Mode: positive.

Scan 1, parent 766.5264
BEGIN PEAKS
291.2321[0.69] [C19H31O2+]
247.2057[0.57] [C17H27O+]
177.1120[0.22] [C8H17O4+]
175.0963[0.07] [C8H15O4+]
165.0910[0.18] [C10H13O2+]
149.0960[0.10] [C10H13O+]
147.0804[0.18] [C10H11O+]
133.0860[1.00] [C6H13O3+]
131.0705[0.09] [C6H11O3+]
121.0649[0.16] [C8H9O+]
END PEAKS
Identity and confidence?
[M+NH4]+ of C39H72O13; a weak lead is CCCCCCCCCc1ccc(OCCOCCOCCOCCOCCOCCOCCOCCOCCOCCOCCOCCO)cc1 or something close to it. Likely class: Phenol ethers. (p = 0.53). Retention time: 17.6 min.
Ranked candidates for C39H72O13 [M+NH4]+: CCCCCCCCCc1ccc(OCCOCCOCCOCCOCCOCCOCCOCCOCCOCCOCCOCCO)cc1 (0.20); CCC(C)CCC(CC)c1ccc(OCCOCCOCCOCCOCCOCCOCCOCCOCCOCCOCCOCCO)cc1 (0.04); CCCCCCC(C)(C)c1ccc(OCCOCCOCCOCCOCCOCCOCCOCCOCCOCCOCCOCCO)cc1 (0.03); other (0.73)

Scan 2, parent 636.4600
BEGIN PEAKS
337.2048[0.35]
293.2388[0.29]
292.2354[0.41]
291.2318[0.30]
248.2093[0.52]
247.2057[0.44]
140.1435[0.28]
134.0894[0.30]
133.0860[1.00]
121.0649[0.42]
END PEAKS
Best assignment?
Low-mass fragments fit 140.1435 C9H18N+. Formula: undetermined. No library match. Retention time: 17.6 min.

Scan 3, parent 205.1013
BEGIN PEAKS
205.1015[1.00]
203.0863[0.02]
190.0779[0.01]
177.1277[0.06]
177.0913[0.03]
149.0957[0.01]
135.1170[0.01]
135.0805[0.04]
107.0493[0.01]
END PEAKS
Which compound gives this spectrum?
Best ion formula, uncertain: C16H13+. Another ion of the same compound would help confirm this. Retention time: 17.7 min.

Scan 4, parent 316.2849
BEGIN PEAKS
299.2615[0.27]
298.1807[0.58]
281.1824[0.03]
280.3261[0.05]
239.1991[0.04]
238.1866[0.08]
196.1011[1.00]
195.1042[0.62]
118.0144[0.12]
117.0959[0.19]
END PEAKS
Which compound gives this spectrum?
Best ion formula, uncertain: C18H38NO3+. Some main peaks are unassigned, so the spectrum may be mixed. Retention time: 17.7 min.

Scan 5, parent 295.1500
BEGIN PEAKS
295.1486[1.00] [C23H19+ precursor]
280.1245[0.02]
277.2159[0.04]
217.1013[0.83] [C17H13+ (C6H6 lost)]
203.0855[0.04] [C16H11+ (C7H8 lost)]
191.0856[0.05] [C15H11+ (C8H8 lost)]
179.0853[0.03]
167.0856[0.11] [C13H11+ (C10H8 lost)]
117.0701[0.02]
91.0544[0.63] [C7H7+]
END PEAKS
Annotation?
Best ion formula, uncertain: C23H19+. (p = 0.69). Retention time: 17.7 min.

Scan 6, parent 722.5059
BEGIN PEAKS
291.2319[0.68] [C19H31O2+]
247.2056[0.50] [C17H27O+]
177.1120[0.21] [C8H17O4+]
165.0910[0.20] [C10H13O2+]
163.1116[0.07] [C11H15O+]
149.0959[0.10] [C10H13O+]
147.0803[0.16] [C10H11O+]
133.0859[1.00] [C6H13O3+]
131.0703[0.08] [C6H11O3+]
121.0648[0.18] [C8H9O+]
END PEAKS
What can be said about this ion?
[M+NH4]+ of C37H68O12; a weak lead is CCCCCCCCCc1ccc(OCCOCCOCCOCCOCCOCCOCCOCCOCCOCCOCCO)cc1 or something close to it. Likely class: Phenol ethers. (p = 0.53). Retention time: 17.7 min.
Ranked candidates for C37H68O12 [M+NH4]+: CCCCCCCCCc1ccc(OCCOCCOCCOCCOCCOCCOCCOCCOCCOCCOCCO)cc1 (0.22); CCCCCCC(C)(C)c1ccc(OCCOCCOCCOCCOCCOCCOCCOCCOCCOCCOCCO)cc1 (0.05); CCC(C)CCC(CC)c1ccc(OCCOCCOCCOCCOCCOCCOCCOCCOCCOCCOCCO)cc1 (0.05); CCCCCC(C)(CC)c1ccc(OCCOCCOCCOCCOCCOCCOCCOCCOCCOCCOCCO)cc1 (0.04); other (0.64)

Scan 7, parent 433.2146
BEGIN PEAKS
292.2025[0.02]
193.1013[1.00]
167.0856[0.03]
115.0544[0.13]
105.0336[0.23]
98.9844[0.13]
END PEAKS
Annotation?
Low-mass fragments fit 115.0544 C9H7+. Candidate ion formulas, none certain: C24H34O5P+ (92% of fragment height). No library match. Retention time: 17.8 min.

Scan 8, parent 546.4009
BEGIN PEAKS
403.2327[0.16] [C20H35O8+ (C9H21N lost)]
335.2579[0.07]
291.2321[0.70] [C19H31O2+]
247.2058[0.42] [C17H27O+]
209.1174[0.20] [C12H17O3+]
177.1123[0.24]
165.0912[0.41] [C10H13O2+]
147.0806[0.11] [C10H11O+]
133.0860[1.00]
121.0649[0.31] [C8H9O+]
END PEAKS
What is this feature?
[M+NH4]+ of C29H52O8; a weak lead is CCCCCCCCCc1ccc(OCCOCCOCCOCCOCCOCCOCCO)cc1 or something close to it. (p = 0.51). Retention time: 17.8 min.
Ranked candidates for C29H52O8 [M+NH4]+: CCCCCCCCCc1ccc(OCCOCCOCCOCCOCCOCCOCCO)cc1 (0.13); CCCCCCC(C)(C)c1ccc(OCCOCCOCCOCCOCCOCCOCCO)cc1 (0.13); other (0.74)

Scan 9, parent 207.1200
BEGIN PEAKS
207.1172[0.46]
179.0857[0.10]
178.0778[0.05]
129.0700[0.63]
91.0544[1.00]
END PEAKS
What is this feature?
Candidate ion formulas, none certain: C13H19S+ (57% of fragment height). Under C13H19S+: fragment formulas: 129.0700 C10H9+, 91.0544 C7H7+. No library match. Retention time: 17.9 min.

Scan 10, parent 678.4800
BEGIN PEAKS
661.2280[0.70]
291.2321[0.69] [C19H31O2+]
247.2057[0.30] [C17H27O+]
209.1173[0.11] [C12H17O3+]
177.1122[0.31] [C8H17O4+]
165.0912[0.18] [C10H13O2+]
149.0235[0.16] [C8H5O3+]
133.0860[1.00] [C6H13O3+]
131.0704[0.10] [C6H11O3+]
121.0649[0.14] [C8H9O+]
END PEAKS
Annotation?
[M+NH4]+ of C35H64O11; a weak lead is CCCCCCCCCc1ccc(OCCOCCOCCOCCOCCOCCOCCOCCOCCOCCO)cc1 or something close to it. Likely class: Phenol ethers. (p = 0.52). Retention time: 17.9 min.
Ranked candidates for C35H64O11 [M+NH4]+: CCCCCCCCCc1ccc(OCCOCCOCCOCCOCCOCCOCCOCCOCCOCCO)cc1 (0.18); CC(C)CC(C)CC(C)c1ccc(OCCOCCOCCOCCOCCOCCOCCOCCOCCOCCO)cc1 (0.06); CCC(C)CCC(CC)c1ccc(OCCOCCOCCOCCOCCOCCOCCOCCOCCOCCO)cc1 (0.06); CCCCCCC(C)(C)c1ccc(OCCOCCOCCOCCOCCOCCOCCOCCOCCOCCO)cc1 (0.04); CC(C)CCCCCCc1ccc(OCCOCCOCCOCCOCCOCCOCCOCCOCCOCCO)cc1 (0.03); other (0.63)

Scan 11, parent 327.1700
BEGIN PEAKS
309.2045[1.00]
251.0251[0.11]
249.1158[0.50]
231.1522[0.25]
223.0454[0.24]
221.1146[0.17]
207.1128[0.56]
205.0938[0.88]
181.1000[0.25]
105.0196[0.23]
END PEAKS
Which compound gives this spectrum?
Best ion formula, uncertain: C19H23N2O3+. Some main peaks are unassigned, so the spectrum may be mixed. Retention time: 18.0 min.

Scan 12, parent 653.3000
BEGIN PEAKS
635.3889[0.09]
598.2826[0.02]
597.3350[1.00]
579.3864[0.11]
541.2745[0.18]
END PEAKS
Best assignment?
Candidate ion formulas, none certain: C35H51KO7P+ (66% of fragment height). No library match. Retention time: 18.0 min.

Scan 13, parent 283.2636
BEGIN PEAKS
283.2615[0.37] [C18H35O2+ precursor]
227.0834[1.00]
205.1022[0.13]
171.0241[0.15]
167.0856[0.18]
151.1481[0.15] [C11H19+ (C7H16O2 lost)]
123.1169[0.27] [C9H15+ (C9H20O2 lost)]
109.1013[0.29] [C8H13+ (C10H22O2 lost)]
95.0857[0.25] [C7H11+ (C11H24O2 lost)]
91.0544[0.27] [C7H7+ (C11H28O2 lost)]
END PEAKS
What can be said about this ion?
Likely formula C18H34O2 ([M+H]+, ion C18H35O2+). (p = 0.74). Retention time: 18.1 min.

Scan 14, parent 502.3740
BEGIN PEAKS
459.2125[0.55]
361.2359[0.44]
359.2067[0.42] [C18H31O7+ (C9H21N lost)]
339.2534[1.00] [C20H35O4+ (C7H17NO3 lost)]
291.2322[0.63]
165.0913[0.62] [C10H13O2+]
164.0085[0.88]
133.0861[0.89]
121.0650[0.43] [C8H9O+]
120.9663[0.88]
END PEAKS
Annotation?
[M+NH4]+ of C27H48O7; a weak lead is CCCCCCCCCc1ccc(OCCOCCOCCOCCOCCOCCO)cc1 or something close to it. (p = 0.50). Retention time: 18.1 min.
Ranked candidates for C27H48O7 [M+NH4]+: CCCCCCCCCc1ccc(OCCOCCOCCOCCOCCOCCO)cc1 (0.22); CCCCCCC(C)(C)c1ccc(OCCOCCOCCOCCOCCOCCO)cc1 (0.10); other (0.68)

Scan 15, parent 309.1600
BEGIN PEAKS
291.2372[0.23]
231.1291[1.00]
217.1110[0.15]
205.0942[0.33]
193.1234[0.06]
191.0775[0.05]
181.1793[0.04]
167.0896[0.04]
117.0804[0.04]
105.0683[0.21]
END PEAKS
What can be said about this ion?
Best ion formula, uncertain: C19H21N2O2+. Some main peaks are unassigned, so the spectrum may be mixed. Retention time: 18.2 min.

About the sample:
Organism: Homo sapiens
Mass spectrometer: LTQ Orbitrap Velos
Study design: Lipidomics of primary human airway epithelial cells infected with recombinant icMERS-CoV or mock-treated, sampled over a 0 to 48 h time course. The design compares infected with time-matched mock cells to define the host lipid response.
This injection: treatment: icMERS-CoV infection; time: 36 h; method: lipidomics, positive mode, LC-MS/MS, LTQ Orbitrap Velos; material: primary human airway epithelial cells; extract: MPLEx chloroform/methanol, lipid phase
Title: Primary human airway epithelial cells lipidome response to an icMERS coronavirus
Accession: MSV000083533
